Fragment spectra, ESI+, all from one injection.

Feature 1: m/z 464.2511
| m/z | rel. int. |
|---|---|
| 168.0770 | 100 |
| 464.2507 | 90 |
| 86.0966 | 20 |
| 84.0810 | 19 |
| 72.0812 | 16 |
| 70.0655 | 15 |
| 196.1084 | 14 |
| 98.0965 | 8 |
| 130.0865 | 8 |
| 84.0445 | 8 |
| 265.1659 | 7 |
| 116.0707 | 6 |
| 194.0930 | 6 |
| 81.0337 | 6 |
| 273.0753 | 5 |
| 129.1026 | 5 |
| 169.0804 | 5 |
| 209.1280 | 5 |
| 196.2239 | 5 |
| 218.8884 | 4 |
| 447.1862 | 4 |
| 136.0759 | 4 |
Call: Ranked ion formulas (unconfirmed): C22H34N5O6+ (score 0.10, explains 90%). Fragments with one fitting formula: 168.0770 C7H10N3O2+, 130.0865 C6H12NO2+, 129.1026 C6H13N2O+, 116.0707 C5H10NO2+, 98.0965 C6H12N+, 86.0966 C5H12N+, 84.0810 C5H10N+, 84.0445 C4H6NO+, 81.0337 C5H5O+, 72.0812 C4H10N+, 70.0655 C4H8N+. It comes off at 2.2 min.

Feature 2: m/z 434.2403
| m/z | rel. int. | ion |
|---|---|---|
| 434.2403 | 100 | precursor |
| 122.0716 | 22 | C6H8N3+ |
| 138.0665 | 16 | C6H8N3O+ |
| 72.0811 | 13 | C4H10N+ |
| 166.0978 | 12 | C8H12N3O+ |
| 235.1557 | 8 | C12H19N4O+ |
| 98.0965 | 8 | C6H12N+ |
| 70.0654 | 7 | C4H8N+ |
| 254.1390 | 6 | C13H20NO4+ |
| 84.0809 | 5 | C5H10N+ |
| 86.0965 | 5 | C5H12N+ |
| 190.1230 | 5 | C12H16NO+ |
| 116.0708 | 4 | C5H10NO2+ |
| 208.1416 | 3 | C6H18N5O3+ |
| 207.1383 | 3 | C13H19O2+ |
| 98.0601 | 3 | C5H8NO+ |
| 130.0866 | 3 | C6H12NO2+ |
| 236.1590 | 3 |  |
| 236.1277 | 2 | C13H18NO3+ |
| 137.0601 | 2 | C8H9O2+ |
| 297.1813 | 2 | C15H25N2O4+ |
| 164.0824 | 2 | C8H10N3O+ |
Call: Ion C21H32N5O5+, likely [M+H]+ of C21H31N5O5; structure open. It comes off at 2.4 min.
Possible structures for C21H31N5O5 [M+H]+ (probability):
O=C1CC2(CCC(O)C2)C(O)C(=O)N1CCCCN1CCN(c2ncc(O)cn2)CC1 (in silico) 0.10
O=C1CC2(CCC(O)C2)C(O)C(=O)N1CCCCN1CC[N+]([O-])(c2ncccn2)CC1 (in silico) 0.03
none of these 0.87

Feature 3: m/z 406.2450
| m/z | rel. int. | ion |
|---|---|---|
| 406.2451 | 100 | precursor |
| 281.1857 | 12 | C15H25N2O3+ |
| 307.2016 | 11 | C17H27N2O3+ (loss of C3H5N3O) |
| 152.0822 | 10 | C7H10N3O+ |
| 238.1443 | 10 | C13H20NO3+ |
| 126.0664 | 7 | C5H8N3O+ |
| 349.2227 | 4 | C18H29N4O3+ (loss of C2H3NO) |
| 139.0757 | 4 | C8H11O2+ |
| 124.0872 | 4 | C6H10N3+ |
| 323.1966 | 3 | C17H27N2O4+ (loss of C3H5N3) |
| 282.1888 | 3 |  |
| 98.0713 | 3 | C4H8N3+ |
| 72.0811 | 3 | C4H10N+ |
| 86.0966 | 3 | C5H12N+ |
| 81.0336 | 2 | C5H5O+ |
| 84.0809 | 2 | C5H10N+ |
| 157.1573 | 2 |  |
| 130.8518 | 2 |  |
| 227.1787 | 2 | C17H23+ |
| 210.1491 | 2 | C12H20NO2+ |
| 324.0283 | 2 |  |
| 116.0708 | 2 | C5H10NO2+ |
Call: Ion C20H32N5O4+, likely [M+H]+ of C20H31N5O4; structure open. It comes off at 1.9 min.

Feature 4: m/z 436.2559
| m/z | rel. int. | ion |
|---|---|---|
| 436.2560 | 100 | precursor |
| 138.0666 | 31 | C6H8N3O+ |
| 252.1822 | 31 |  |
| 72.0811 | 30 | C4H10N+ |
| 235.1557 | 27 | C12H19N4O+ |
| 166.0977 | 21 | C8H12N3O+ |
| 181.1087 | 15 | C8H13N4O+ |
| 70.0654 | 13 | C4H8N+ |
| 139.0757 | 12 | C8H11O2+ |
| 98.0966 | 9 | C6H12N+ |
| 418.2460 | 9 | C21H32N5O4+ (loss of H2O) |
| 73.0651 | 8 | C4H9O+ |
| 84.0809 | 7 | C5H10N+ |
| 86.0966 | 7 | C5H12N+ |
| 98.0601 | 6 | C5H8NO+ |
| 238.1438 | 6 | C13H20NO3+ |
| 116.0707 | 5 | C5H10NO2+ |
| 81.0337 | 4 | C5H5O+ |
| 253.1855 | 4 |  |
| 87.0442 | 4 | C4H7O2+ |
| 107.0493 | 4 | C7H7O+ |
| 256.1552 | 3 |  |
Call: Ion formula probably C21H34N5O5+. Another ion of the same compound would help confirm this. It comes off at 2.6 min.

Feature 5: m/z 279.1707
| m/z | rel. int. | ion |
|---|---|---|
| 279.1704 | 100 | precursor |
| 166.0865 | 20 | C9H12NO2+ |
| 233.1650 | 13 | C14H21N2O+ (loss of CH2O2) |
| 121.0889 | 7 | C8H11N+• |
| 149.0235 | 4 | C8H5O3+ |
| 96.0445 | 3 | C5H6NO+ |
| 262.1074 | 3 |  |
| 234.1685 | 3 |  |
| 167.0899 | 3 |  |
| 194.1182 | 3 | C11H16NO2+ (loss of C4H7NO) |
| 87.0442 | 3 | C4H7O2+ |
| 148.0755 | 2 | C9H10NO+ |
| 110.0603 | 2 | C6H8NO+ |
| 80.9480 | 2 |  |
| 120.0809 | 2 | C8H10N+ |
| 165.1022 | 2 | C9H13N2O+ |
| 69.0702 | 1 | C5H9+ |
| 91.8923 | 1 |  |
| 225.1120 | 1 |  |
| 81.0338 | 1 | C5H5O+ |
| 86.0965 | 1 | C5H12N+ |
| 167.9927 | 1 |  |
Call: Ion C15H23N2O3+, likely [M+H]+ of C15H22N2O3; structure open. It comes off at 1.7 min.

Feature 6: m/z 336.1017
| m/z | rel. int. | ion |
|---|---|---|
| 123.0793 | 100 | C6H9N3+• |
| 336.1015 | 37 | precursor |
| 143.0706 | 22 | C7H11O3+ |
| 122.0715 | 13 | C6H8N3+ |
| 87.0441 | 10 | C4H7O2+ |
| 85.0285 | 10 | C4H5O2+ |
| 101.0598 | 9 | C5H9O2+ |
| 124.0827 | 7 |  |
| 113.0599 | 7 | C6H9O2+ |
| 81.0336 | 4 | C5H5O+ |
| 167.0704 | 4 |  |
| 229.0978 | 4 |  |
| 84.0810 | 3 |  |
| 124.0765 | 3 |  |
| 123.0437 | 3 |  |
| 286.2455 | 3 |  |
| 59.0497 | 3 |  |
| 111.0444 | 3 |  |
| 91.8931 | 2 |  |
| 333.2710 | 2 |  |
| 320.1133 | 2 |  |
| 324.7780 | 2 |  |
Call: Ion formula probably C15H18N3O4S+. It comes off at 1.7 min.
Possible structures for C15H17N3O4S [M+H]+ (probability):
Cc1nn(CC(=O)O)c(C)c1NS(=O)(=O)C=Cc1ccccc1 0.14
ethyl 4-[(2,3-diaminophenyl)sulfamoyl]benzoate, CCOC(=O)c1ccc(S(=O)(=O)Nc2cccc(N)c2N)cc1 0.07
CN(Cc1ncccn1)S(=O)(=O)CC1COc2ccccc2O1 0.03
none of these 0.76

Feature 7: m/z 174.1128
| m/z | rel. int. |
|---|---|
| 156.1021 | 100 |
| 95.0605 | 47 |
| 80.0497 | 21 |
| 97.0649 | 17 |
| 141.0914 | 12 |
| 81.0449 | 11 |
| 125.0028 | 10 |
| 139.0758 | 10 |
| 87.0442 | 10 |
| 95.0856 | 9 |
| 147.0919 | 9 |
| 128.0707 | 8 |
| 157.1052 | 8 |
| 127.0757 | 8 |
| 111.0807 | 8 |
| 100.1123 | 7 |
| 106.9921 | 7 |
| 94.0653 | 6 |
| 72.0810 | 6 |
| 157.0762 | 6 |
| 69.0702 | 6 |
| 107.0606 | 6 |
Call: Neutral losses: H2O to 156.1021, H2O + NH3 to 139.0758. Fragments with one fitting formula: 156.1021 C8H14NO2+, 141.0914 C8H13O2+, 127.0757 C7H11O2+, 111.0807 C7H11O+, 100.1123 C6H14N+, 97.0649 C6H9O+, 95.0856 C7H11+, 95.0605 C5H7N2+, 87.0442 C4H7O2+, 72.0810 C4H10N+, 69.0702 C5H9+. It comes off at 1.7 min.

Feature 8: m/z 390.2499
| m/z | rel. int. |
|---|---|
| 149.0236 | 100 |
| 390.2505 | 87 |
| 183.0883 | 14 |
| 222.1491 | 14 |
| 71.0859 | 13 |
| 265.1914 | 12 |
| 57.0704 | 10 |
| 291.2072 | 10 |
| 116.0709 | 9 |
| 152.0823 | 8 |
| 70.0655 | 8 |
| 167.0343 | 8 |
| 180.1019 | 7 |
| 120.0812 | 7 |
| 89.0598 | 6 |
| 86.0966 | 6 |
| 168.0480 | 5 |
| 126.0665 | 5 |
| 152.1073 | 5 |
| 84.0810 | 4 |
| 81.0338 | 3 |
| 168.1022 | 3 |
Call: Fragments with one fitting formula: 120.0812 C8H10N+, 116.0709 C5H10NO2+, 89.0598 C4H9O2+, 86.0966 C5H12N+, 71.0859 C5H11+, 70.0655 C4H8N+, 57.0704 C4H9+. It comes off at 2.5 min.

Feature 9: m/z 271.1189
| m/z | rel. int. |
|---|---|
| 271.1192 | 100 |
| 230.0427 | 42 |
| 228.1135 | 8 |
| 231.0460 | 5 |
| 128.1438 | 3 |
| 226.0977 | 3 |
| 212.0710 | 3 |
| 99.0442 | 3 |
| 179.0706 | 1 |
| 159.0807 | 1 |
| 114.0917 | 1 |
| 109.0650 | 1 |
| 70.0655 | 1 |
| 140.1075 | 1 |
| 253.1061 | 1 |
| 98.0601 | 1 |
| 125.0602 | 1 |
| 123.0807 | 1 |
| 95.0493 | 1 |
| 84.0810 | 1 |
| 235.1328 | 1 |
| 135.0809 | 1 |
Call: Neutral losses: HNCO to 228.1135. Fragments with one fitting formula: 99.0442 C5H7O2+. It comes off at 2.0 min.

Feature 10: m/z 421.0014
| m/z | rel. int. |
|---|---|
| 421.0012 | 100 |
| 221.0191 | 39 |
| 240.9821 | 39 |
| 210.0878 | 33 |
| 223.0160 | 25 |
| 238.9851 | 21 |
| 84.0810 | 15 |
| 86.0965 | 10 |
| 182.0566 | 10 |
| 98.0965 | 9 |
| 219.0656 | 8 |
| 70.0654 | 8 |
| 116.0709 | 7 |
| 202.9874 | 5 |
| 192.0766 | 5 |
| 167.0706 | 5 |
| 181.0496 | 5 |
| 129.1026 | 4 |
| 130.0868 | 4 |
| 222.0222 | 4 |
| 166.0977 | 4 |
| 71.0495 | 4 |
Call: Fragments with one fitting formula: 166.0977 C8H12N3O+, 130.0868 C6H12NO2+, 129.1026 C6H13N2O+, 116.0709 C5H10NO2+, 98.0965 C6H12N+, 86.0965 C5H12N+, 84.0810 C5H10N+, 71.0495 C4H7O+, 70.0654 C4H8N+. It comes off at 2.4 min.

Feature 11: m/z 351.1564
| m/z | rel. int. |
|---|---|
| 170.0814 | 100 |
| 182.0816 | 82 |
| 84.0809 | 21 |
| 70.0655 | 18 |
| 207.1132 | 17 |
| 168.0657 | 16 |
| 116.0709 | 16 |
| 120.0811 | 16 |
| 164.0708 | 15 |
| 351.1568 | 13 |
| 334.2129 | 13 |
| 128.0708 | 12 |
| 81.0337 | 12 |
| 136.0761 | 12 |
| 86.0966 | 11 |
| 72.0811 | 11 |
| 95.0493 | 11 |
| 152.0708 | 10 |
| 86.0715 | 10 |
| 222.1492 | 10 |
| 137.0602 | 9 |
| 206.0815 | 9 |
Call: Ranked ion formulas (unconfirmed): C17H23N2O6+ (score 0.54, explains 92%). Under C17H23N2O6+: fragments: 222.1492 C13H20NO2+, 207.1132 C11H15N2O2+, 206.0815 C11H12NO3+, 182.0816 C9H12NO3+, 170.0814 C8H12NO3+, 168.0657 C8H10NO3+, 164.0708 C9H10NO2+, 152.0708 C8H10NO2+, 137.0602 C8H9O2+, 136.0761 C8H10NO+, 128.0708 C6H10NO2+, 120.0811 C8H10N+, 116.0709 C5H10NO2+, 95.0493 C6H7O+, 86.0966 C5H12N+, 84.0809 C5H10N+, 81.0337 C5H5O+, 72.0811 C4H10N+, 70.0655 C4H8N+. It comes off at 2.4 min.

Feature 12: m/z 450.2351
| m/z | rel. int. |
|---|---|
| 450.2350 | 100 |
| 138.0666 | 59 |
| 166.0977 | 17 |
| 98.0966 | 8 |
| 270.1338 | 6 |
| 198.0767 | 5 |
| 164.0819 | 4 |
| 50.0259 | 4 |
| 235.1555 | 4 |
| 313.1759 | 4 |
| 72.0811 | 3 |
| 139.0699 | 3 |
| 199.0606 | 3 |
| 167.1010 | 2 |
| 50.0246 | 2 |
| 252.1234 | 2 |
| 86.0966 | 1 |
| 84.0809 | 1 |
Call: Ranked ion formulas (unconfirmed): C21H32N5O6+ (score 0.11, explains 95%). Fragments with one fitting formula: 166.0977 C8H12N3O+, 138.0666 C6H8N3O+, 98.0966 C6H12N+, 72.0811 C4H10N+. It comes off at 2.1 min.

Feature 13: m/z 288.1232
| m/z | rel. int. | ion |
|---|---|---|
| 288.1232 | 100 | precursor |
| 130.0866 | 34 | C6H12NO2+ |
| 273.0998 | 16 | C15H15NO4+• |
| 193.1342 | 7 |  |
| 90.9766 | 6 |  |
| 88.0757 | 5 | C4H10NO+ |
| 84.0809 | 5 | C5H10N+ |
| 130.0502 | 5 | C5H8NO3+ |
| 258.0761 | 4 | C14H12NO4+ (loss of C2H6) |
| 274.1038 | 4 |  |
| 70.0654 | 3 | C4H8N+ |
| 116.0708 | 3 | C5H10NO2+ |
| 128.1072 | 3 |  |
| 86.0966 | 2 | C5H12N+ |
| 117.0741 | 2 |  |
| 271.1173 | 2 |  |
| 259.0795 | 2 |  |
| 235.0611 | 2 |  |
| 74.0966 | 2 | C4H12N+ |
| 81.0701 | 2 | C6H9+ |
| 220.0865 | 2 |  |
| 149.0964 | 1 | C10H13O+ |
Call: Ion formula C16H18NO4+; adduct and structure open. A better scan would help confirm this. It comes off at 1.9 min.
Possible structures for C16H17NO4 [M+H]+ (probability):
1,2,5,8-tetramethoxy-9H-carbazole, COc1ccc2c([nH]c3c(OC)ccc(OC)c32)c1OC 0.05
COc1c(O)ccc2c3c(c(=O)n(C)c12)C=CC(C)(C)O3 0.04
7,8-dimethoxy-2,2-dimethyl-6H-pyrano[3,2-c]quinolin-5-one, COc1ccc2c3c(c(=O)[nH]c2c1OC)C=CC(C)(C)O3 0.03
none of these 0.88

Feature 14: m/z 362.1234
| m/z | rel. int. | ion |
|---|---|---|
| 219.1495 | 100 |  |
| 116.0708 | 62 | C5H10NO2+ |
| 362.1239 | 58 | precursor |
| 120.0810 | 49 | C8H10N+ |
| 253.0862 | 39 | C16H13O3+ |
| 303.1346 | 35 |  |
| 84.0810 | 35 | C5H10N+ |
| 345.1448 | 30 |  |
| 70.0655 | 29 | C4H8N+ |
| 235.0756 | 28 | C16H11O2+ |
| 299.0915 | 24 | C17H15O5+ (loss of CH5NO2) |
| 72.0812 | 24 | C4H10N+ |
| 86.0966 | 24 | C5H12N+ |
| 139.0394 | 19 | C7H7O3+ |
| 181.0497 | 17 | C9H9O4+ |
| 220.1529 | 16 |  |
| 316.1180 | 14 | C17H18NO5+ (loss of CH2O2) |
| 95.0493 | 13 | C6H7O+ |
| 81.0338 | 12 | C5H5O+ |
| 137.0604 | 11 | C8H9O2+ |
| 281.0809 | 11 | C17H13O4+ (loss of CH7NO3) |
| 123.0444 | 11 | C7H7O2+ |
Call: Ion formula probably C18H20NO7+. It comes off at 2.4 min.

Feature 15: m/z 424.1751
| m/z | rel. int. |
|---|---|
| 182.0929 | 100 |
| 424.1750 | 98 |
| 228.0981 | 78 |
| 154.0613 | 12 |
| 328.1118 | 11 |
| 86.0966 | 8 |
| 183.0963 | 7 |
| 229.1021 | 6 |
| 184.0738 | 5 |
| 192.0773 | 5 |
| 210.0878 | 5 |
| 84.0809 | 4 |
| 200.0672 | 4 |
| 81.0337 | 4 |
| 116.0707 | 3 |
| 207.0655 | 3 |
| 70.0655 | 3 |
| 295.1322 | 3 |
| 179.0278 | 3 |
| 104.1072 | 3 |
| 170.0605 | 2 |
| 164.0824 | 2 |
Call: Ranked ion formulas (unconfirmed): C16H30N3O8S+ (score 0.23, explains 94%). Fragments with one fitting formula: 154.0613 C6H8N3O2+, 86.0966 C5H12N+. It comes off at 2.8 min.

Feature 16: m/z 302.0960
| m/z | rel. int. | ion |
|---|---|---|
| 168.0480 | 100 | C8H10NOS+ |
| 302.0960 | 88 | precursor |
| 135.0556 | 56 | C7H7N2O+ |
| 154.0865 | 33 | C8H12NO2+ |
| 269.1160 | 21 | C15H15N3O2+• |
| 137.0839 | 19 | C8H11NO+• |
| 136.0760 | 17 | C8H10NO+ |
| 169.0515 | 8 |  |
| 136.0590 | 4 |  |
| 270.1197 | 4 |  |
| 268.1081 | 3 |  |
| 155.0897 | 3 |  |
Call: [M+H]+ of C15H15N3O2S; best candidate, uncertain: Cc1c[nH]c(CSc2nc3ccc(O)cc3[nH]2)c(C)c1=O. It comes off at 1.9 min.
Possible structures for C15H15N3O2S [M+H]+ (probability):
Cc1c[nH]c(CSc2nc3ccc(O)cc3[nH]2)c(C)c1=O 0.58
COc1ccnc(CSc2nc3c(O)cccc3[nH]2)c1C (in silico) 0.04
none of these 0.38

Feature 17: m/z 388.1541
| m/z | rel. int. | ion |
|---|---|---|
| 176.0821 | 100 | C9H10N3O+ |
| 388.1540 | 52 | precursor |
| 148.0508 | 31 | C7H6N3O+ |
| 177.0853 | 8 |  |
| 148.0870 | 6 | C8H10N3+ |
| 201.1239 | 4 |  |
| 98.0965 | 4 | C6H12N+ |
| 89.0598 | 4 |  |
| 86.0966 | 3 |  |
| 84.0810 | 3 |  |
| 116.0708 | 2 |  |
| 133.0863 | 2 |  |
Call: [M+H]+ of C19H22ClN5O2; best candidate, uncertain: 4'-hydroxytrazodone, O=c1n(CCCN2CCN(c3ccc(O)c(Cl)c3)CC2)nc2ccccn12. It comes off at 2.6 min.
Possible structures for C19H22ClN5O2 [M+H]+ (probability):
4'-hydroxytrazodone, O=c1n(CCCN2CCN(c3ccc(O)c(Cl)c3)CC2)nc2ccccn12 0.62
O=c1n(CCC[N+]2([O-])CCN(c3cccc(Cl)c3)CC2)nc2ccccn12 0.04
none of these 0.34

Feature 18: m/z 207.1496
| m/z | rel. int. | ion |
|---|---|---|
| 58.0656 | 100 | C3H8N+ |
| 190.1230 | 44 | C12H16NO+ (loss of NH3) |
| 84.9598 | 29 |  |
| 207.1494 | 19 | precursor |
| 149.0963 | 15 | C10H13O+ (loss of C2H6N2) |
| 148.1124 | 11 | C10H14N+ (loss of C2H5NO) |
| 125.9866 | 11 |  |
| 133.0653 | 9 | C9H9O+ (loss of C3H10N2) |
| 191.1266 | 9 |  |
| 149.0597 | 8 |  |
| 107.0857 | 7 | C8H11+ |
| 143.9971 | 6 |  |
| 95.0493 | 6 | C6H7O+ |
| 59.0690 | 6 |  |
| 177.0552 | 5 |  |
| 85.0648 | 5 | C5H9O+ |
| 94.0652 | 4 | C6H8N+ |
| 148.8889 | 4 |  |
| 95.0856 | 4 |  |
| 168.8571 | 4 |  |
| 191.0704 | 4 |  |
| 168.2075 | 4 |  |
Call: Ion C12H19N2O+, likely [M+H]+ of C12H18N2O; structure open. It comes off at 1.8 min.
Possible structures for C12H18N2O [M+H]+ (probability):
Norlidocaine, CCNCC(=O)Nc1c(C)cccc1C 0.27
none of these 0.73

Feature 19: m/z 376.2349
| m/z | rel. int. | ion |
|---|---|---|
| 122.0716 | 100 | C6H8N3+ |
| 376.2350 | 39 | precursor |
| 147.0444 | 8 | C9H7O2+ |
| 301.0715 | 7 |  |
| 123.0748 | 5 |  |
| 84.0810 | 5 | C5H10N+ |
| 86.0967 | 5 | C5H12N+ |
| 255.0658 | 4 |  |
| 81.0338 | 4 | C5H5O+ |
| 323.1975 | 4 |  |
| 70.0655 | 4 |  |
| 207.0657 | 3 |  |
| 281.1864 | 3 |  |
| 137.0602 | 3 |  |
| 139.0394 | 3 |  |
| 163.0388 | 2 |  |
| 165.0664 | 2 |  |
Call: Ion C19H30N5O3+, likely [M+H]+ of C19H29N5O3; structure open. It comes off at 2.2 min.
Possible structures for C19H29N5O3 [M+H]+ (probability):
CC1(C)CC(=O)N(CCCCN2CCN(c3ncccn3)CC2)C(=O)C1O 0.14
CC1(CO)CC(=O)N(CCCCN2CCN(c3ncccn3)CC2)C(=O)C1 (in silico) 0.05
CC1(C)CC(=O)N(CCC(O)CN2CCN(c3ncccn3)CC2)C(=O)C1 (in silico) 0.04
CC1(C)CC(=O)N(CC(O)CCN2CCN(c3ncccn3)CC2)C(=O)C1 (in silico) 0.03
none of these 0.74

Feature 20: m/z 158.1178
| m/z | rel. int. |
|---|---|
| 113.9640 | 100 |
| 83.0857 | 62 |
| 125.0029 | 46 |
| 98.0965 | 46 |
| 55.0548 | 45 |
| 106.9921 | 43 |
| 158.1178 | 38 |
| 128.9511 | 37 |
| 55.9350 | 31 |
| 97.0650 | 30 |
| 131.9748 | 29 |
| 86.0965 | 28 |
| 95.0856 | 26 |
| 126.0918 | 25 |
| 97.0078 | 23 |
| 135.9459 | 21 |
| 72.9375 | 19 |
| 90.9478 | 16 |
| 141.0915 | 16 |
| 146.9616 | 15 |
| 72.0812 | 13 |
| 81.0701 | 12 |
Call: Ion C8H16NO2+, likely [M+H]+ of C8H15NO2; structure open. Much of the strong signal is not assigned to this ion. It comes off at 2.7 min.

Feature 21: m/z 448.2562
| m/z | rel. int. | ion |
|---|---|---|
| 168.0771 | 100 | C7H10N3O2+ |
| 448.2561 | 77 | precursor |
| 169.0805 | 8 |  |
| 103.0391 | 7 | C4H7O3+ |
| 196.1087 | 6 | C9H14N3O2+ |
| 98.0966 | 5 | C6H12N+ |
| 86.0966 | 5 | C5H12N+ |
| 194.0931 | 5 | C9H12N3O2+ |
| 139.0758 | 5 | C8H11O2+ |
| 122.0716 | 5 | C6H8N3+ |
| 72.0812 | 5 | C4H10N+ |
| 89.0599 | 4 |  |
| 70.0656 | 4 |  |
| 238.1440 | 4 |  |
| 87.0442 | 4 |  |
| 84.0810 | 3 |  |
| 281.1865 | 3 |  |
| 133.0862 | 3 |  |
| 116.0709 | 3 |  |
| 110.0718 | 2 |  |
Call: Ion C22H34N5O5+, likely [M+H]+ of C22H33N5O5; structure open. Likely class: Diazinanes. It comes off at 2.6 min.
Possible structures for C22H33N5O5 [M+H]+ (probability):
COc1nc(N2CCN(CCCCN3C(=O)CC4(CCCC4)C(O)C3=O)CC2)ncc1O 0.28
COc1nc(N2CCN(CCCCN3C(=O)CC4(CCC(O)C4)CC3=O)CC2)ncc1O (in silico) 0.06
none of these 0.66

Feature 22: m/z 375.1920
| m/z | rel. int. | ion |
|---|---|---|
| 315.1707 | 100 | C18H23N2O3+ (loss of C2H4O2) |
| 233.1651 | 95 | C14H21N2O+ |
| 84.0810 | 93 | C5H10N+ |
| 122.0716 | 88 |  |
| 86.0966 | 78 | C5H12N+ |
| 116.0708 | 58 | C5H10NO2+ |
| 375.1911 | 37 | precursor |
| 120.0810 | 35 | C8H10N+ |
| 252.1386 | 29 | C17H18NO+ |
| 186.0916 | 25 | C12H12NO+ |
| 130.0866 | 23 | C6H12NO2+ |
| 316.1737 | 21 |  |
| 297.1600 | 21 | C18H21N2O2+ (loss of C2H6O3) |
| 312.1598 | 20 | C19H22NO3+ (loss of CH5NO2) |
| 339.1706 | 19 | C20H23N2O3+ (loss of 2 H2O) |
| 224.1436 | 16 | C16H18N+ |
| 70.0655 | 14 | C4H8N+ |
| 148.0762 | 12 | C9H10NO+ |
| 81.0338 | 12 | C5H5O+ |
| 261.1600 | 12 | C15H21N2O2+ |
| 181.0500 | 12 | C9H9O4+ |
| 210.0918 | 11 | C14H12NO+ |
Call: Ion C20H27N2O5+, likely [M+H]+ of C20H26N2O5; structure open. A better scan would help confirm this. It comes off at 2.7 min.

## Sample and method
Sample origin: Homo sapiens
MS platform: Q Exactive
Study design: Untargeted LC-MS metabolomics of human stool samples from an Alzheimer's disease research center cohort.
Run details: material: stool
Title: U19 Stanford ADRC Samples
Repository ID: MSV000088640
